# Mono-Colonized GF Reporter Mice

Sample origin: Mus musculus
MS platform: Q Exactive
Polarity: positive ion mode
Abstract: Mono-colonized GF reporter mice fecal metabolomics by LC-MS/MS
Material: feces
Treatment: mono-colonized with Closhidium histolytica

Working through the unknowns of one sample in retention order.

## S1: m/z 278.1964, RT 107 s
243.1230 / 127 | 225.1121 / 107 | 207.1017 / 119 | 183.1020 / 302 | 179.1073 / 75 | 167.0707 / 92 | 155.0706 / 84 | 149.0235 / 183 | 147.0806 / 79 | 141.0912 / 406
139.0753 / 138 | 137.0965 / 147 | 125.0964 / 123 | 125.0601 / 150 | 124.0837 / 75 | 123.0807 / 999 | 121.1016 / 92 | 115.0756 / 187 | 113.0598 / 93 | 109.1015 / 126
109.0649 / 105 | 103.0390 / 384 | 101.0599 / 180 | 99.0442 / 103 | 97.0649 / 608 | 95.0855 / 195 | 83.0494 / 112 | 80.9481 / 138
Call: Ion C13H28NO5+, likely [M+NH4]+ of C13H24O5; structure open.
Peaks: m/z 83.0494 C5H7O+ | m/z 95.0855 C7H11+ | m/z 97.0649 C6H9O+ | m/z 99.0442 C5H7O2+ | m/z 101.0599 C5H9O2+ | m/z 103.0390 C4H7O3+ | m/z 109.0649 C7H9O+ | m/z 109.1015 C8H13+ | m/z 113.0598 C6H9O2+ | m/z 115.0756 C6H11O2+ | m/z 125.0601 C7H9O2+ | m/z 125.0964 C8H13O+ | m/z 139.0753 C8H11O2+ | m/z 141.0912 C8H13O2+ | m/z 147.0806 C10H11O+ | m/z 179.1073 C11H15O2+ (C2H13NO3 lost) | m/z 183.1020 C10H15O3+ (C3H13NO2 lost)

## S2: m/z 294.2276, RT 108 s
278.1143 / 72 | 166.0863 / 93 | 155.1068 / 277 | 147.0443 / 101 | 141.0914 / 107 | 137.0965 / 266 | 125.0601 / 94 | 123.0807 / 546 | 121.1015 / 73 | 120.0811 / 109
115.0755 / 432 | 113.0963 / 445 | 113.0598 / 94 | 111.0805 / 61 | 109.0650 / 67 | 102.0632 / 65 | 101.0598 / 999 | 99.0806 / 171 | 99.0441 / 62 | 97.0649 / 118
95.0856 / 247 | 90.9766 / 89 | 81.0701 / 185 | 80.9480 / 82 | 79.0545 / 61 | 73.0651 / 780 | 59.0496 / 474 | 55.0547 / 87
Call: Ion C14H32NO5+, likely [M+NH4]+ of C14H28O5; structure open.
Peaks: m/z 55.0547 C4H7+ | m/z 59.0496 C3H7O+ | m/z 73.0651 C4H9O+ | m/z 79.0545 C6H7+ | m/z 81.0701 C6H9+ | m/z 95.0856 C7H11+ | m/z 97.0649 C6H9O+ | m/z 99.0441 C5H7O2+ | m/z 99.0806 C6H11O+ | m/z 101.0598 C5H9O2+ | m/z 109.0650 C7H9O+ | m/z 111.0805 C7H11O+ | m/z 113.0598 C6H9O2+ | m/z 113.0963 C7H13O+ | m/z 115.0755 C6H11O2+ | m/z 125.0601 C7H9O2+ | m/z 141.0914 C8H13O2+ | m/z 155.1068 C9H15O2+

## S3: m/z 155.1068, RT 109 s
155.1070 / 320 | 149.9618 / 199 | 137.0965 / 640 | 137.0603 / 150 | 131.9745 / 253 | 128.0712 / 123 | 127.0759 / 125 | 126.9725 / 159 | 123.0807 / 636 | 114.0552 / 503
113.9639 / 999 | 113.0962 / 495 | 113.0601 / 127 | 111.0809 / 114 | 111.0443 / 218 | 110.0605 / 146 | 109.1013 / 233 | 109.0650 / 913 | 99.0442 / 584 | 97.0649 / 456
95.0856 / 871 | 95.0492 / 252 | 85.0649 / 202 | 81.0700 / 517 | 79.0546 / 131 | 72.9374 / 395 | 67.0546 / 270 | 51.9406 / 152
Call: Composition C9H15O2+; not identified further.
Peaks: m/z 67.0546 C5H7+ (C4H8O2 lost) | m/z 79.0546 C6H7+ (C3H8O2 lost) | m/z 81.0700 C6H9+ (C3H6O2 lost) | m/z 85.0649 C5H9O+ (C4H6O lost) | m/z 95.0492 C6H7O+ (C3H8O lost) | m/z 95.0856 C7H11+ (C2H4O2 lost) | m/z 97.0649 C6H9O+ (C3H6O lost) | m/z 99.0442 C5H7O2+ (C4H8 lost) | m/z 109.0650 C7H9O+ (C2H6O lost) | m/z 109.1013 C8H13+ (CH2O2 lost) | m/z 111.0443 C6H7O2+ (C3H8 lost) | m/z 111.0809 C7H11O+ (C2H4O lost) | m/z 113.0601 C6H9O2+ (C3H6 lost) | m/z 113.0962 C7H13O+ (C2H2O lost) | m/z 127.0759 C7H11O2+ (C2H4 lost) | m/z 155.1070 precursor
Candidates for C9H14O2 [M+H]+, with the chance of each: 5-pentyl-3H-furan-2-one, CCCCCC1=CCC(=O)O1, p=0.19 | Asperterrein, CCCC1C=C(OC)C(=O)C1, p=0.04 | 5,5-dimethoxybicyclo[2.2.1]hept-2-ene, COC1(OC)CC2C=CC1C2, p=0.04 | something else, p=0.73

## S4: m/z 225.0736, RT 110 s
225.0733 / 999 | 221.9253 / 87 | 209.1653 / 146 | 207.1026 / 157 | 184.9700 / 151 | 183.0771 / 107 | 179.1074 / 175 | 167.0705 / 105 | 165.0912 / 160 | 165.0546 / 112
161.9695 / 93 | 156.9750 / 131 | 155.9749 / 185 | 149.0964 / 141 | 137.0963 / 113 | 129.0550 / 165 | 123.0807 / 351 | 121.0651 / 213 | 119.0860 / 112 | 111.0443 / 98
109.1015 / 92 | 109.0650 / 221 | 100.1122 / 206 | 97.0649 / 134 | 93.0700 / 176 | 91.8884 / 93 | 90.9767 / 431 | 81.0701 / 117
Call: Ion formula probably C9H14NaO5+.

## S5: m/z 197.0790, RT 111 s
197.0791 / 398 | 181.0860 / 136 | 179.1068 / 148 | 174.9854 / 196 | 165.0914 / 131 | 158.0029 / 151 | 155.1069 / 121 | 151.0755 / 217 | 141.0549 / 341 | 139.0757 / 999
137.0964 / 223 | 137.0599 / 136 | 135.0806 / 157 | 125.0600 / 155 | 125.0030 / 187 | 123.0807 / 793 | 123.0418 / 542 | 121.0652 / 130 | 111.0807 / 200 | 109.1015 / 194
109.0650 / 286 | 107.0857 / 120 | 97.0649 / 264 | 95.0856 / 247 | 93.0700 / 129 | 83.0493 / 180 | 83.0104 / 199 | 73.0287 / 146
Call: Ion formula probably C8H14NaO4+. The call may need more than this one scan.
Peaks: m/z 73.0287 C3H5O2+ | m/z 83.0104 C2H4NaO2+ | m/z 83.0493 C5H7O+ | m/z 93.0700 C7H9+ | m/z 95.0856 C7H11+ | m/z 97.0649 C6H9O+ | m/z 109.0650 C7H9O+ (CH5NaO3 lost) | m/z 111.0807 C7H11O+ (CH3NaO3 lost) | m/z 121.0652 C8H9O+ (H5NaO3 lost) | m/z 123.0418 C5H8NaO2+ (C3H6O2 lost) | m/z 125.0600 C7H9O2+ (CH5NaO2 lost) | m/z 137.0599 C8H9O2+ (H5NaO2 lost) | m/z 139.0757 C8H11O2+ (H3NaO2 lost) | m/z 141.0549 C7H9O3+ (CH5NaO lost) | m/z 197.0791 precursor

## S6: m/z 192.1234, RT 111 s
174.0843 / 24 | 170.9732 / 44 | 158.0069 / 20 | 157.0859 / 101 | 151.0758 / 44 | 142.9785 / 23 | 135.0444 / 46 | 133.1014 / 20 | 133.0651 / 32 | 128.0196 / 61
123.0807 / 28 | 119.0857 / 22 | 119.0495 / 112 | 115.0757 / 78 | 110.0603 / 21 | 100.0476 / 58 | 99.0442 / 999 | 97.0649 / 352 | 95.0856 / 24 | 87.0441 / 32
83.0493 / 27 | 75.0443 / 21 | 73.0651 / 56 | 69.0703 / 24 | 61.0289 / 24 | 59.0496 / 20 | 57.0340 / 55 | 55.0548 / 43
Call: Ion C8H18NO4+, likely [M+NH4]+ of C8H14O4; structure open.
Peaks: m/z 55.0548 C4H7+ | m/z 57.0340 C3H5O+ | m/z 73.0651 C4H9O+ | m/z 97.0649 C6H9O+ (C2H9NO3 lost) | m/z 99.0442 C5H7O2+ (C3H11NO2 lost) | m/z 115.0757 C6H11O2+ (C2H7NO2 lost) | m/z 157.0859 C8H13O3+ (H2O + NH3 lost)

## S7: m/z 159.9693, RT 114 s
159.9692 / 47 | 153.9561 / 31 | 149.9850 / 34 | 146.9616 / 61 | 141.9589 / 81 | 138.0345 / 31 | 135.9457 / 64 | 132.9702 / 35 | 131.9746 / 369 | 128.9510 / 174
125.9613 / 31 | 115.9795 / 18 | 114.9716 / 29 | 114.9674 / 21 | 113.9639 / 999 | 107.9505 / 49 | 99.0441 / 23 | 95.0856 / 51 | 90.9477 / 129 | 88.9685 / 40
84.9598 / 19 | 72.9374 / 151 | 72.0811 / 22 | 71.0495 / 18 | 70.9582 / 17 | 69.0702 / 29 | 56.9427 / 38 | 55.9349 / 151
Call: Likely inorganic or metal-containing ion.

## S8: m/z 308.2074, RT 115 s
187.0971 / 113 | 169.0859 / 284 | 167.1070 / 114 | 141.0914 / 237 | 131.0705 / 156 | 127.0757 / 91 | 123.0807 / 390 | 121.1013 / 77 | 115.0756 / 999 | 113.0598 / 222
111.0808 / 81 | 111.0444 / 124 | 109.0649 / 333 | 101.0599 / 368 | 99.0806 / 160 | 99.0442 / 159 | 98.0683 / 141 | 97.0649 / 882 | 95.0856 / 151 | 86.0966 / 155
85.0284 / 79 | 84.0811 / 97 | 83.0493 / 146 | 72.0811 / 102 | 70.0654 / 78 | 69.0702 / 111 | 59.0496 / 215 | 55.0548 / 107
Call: Ion C14H30NO6+, likely [M+NH4]+ of C14H26O6; structure open.
Peaks: m/z 55.0548 C4H7+ | m/z 59.0496 C3H7O+ | m/z 69.0702 C5H9+ | m/z 83.0493 C5H7O+ | m/z 85.0284 C4H5O2+ | m/z 95.0856 C7H11+ | m/z 97.0649 C6H9O+ | m/z 99.0442 C5H7O2+ | m/z 99.0806 C6H11O+ | m/z 101.0599 C5H9O2+ | m/z 109.0649 C7H9O+ | m/z 111.0444 C6H7O2+ | m/z 111.0808 C7H11O+ | m/z 113.0598 C6H9O2+ | m/z 115.0756 C6H11O2+ | m/z 127.0757 C7H11O2+ | m/z 131.0705 C6H11O3+ | m/z 141.0914 C8H13O2+ | m/z 167.1070 C10H15O2+ | m/z 169.0859 C9H13O3+
